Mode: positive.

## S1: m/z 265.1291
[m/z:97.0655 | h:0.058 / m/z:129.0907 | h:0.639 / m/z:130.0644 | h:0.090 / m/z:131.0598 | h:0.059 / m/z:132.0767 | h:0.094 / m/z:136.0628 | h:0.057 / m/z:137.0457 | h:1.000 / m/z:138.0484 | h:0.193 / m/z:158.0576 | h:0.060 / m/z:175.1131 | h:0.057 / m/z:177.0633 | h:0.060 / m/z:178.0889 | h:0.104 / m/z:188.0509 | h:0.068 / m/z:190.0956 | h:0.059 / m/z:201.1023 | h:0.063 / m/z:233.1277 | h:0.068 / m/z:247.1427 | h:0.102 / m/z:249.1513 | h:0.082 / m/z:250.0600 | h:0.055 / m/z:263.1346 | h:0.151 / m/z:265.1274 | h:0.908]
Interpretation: Small ions: 131.0598 C8H7N2+, 130.0644 C9H8N+, 97.0655 C6H9O+. Tentative formulas, best first: C12H17N4O3+ 0.08. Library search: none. Observed at 161 s.

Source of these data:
Sample origin: Cyanobacteria
Mass spectrometer: maXis
Study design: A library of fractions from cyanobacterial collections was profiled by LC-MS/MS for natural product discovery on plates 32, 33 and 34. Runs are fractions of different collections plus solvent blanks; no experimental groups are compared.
Title: Cyanobacteria Plate 32 33 34
Accession: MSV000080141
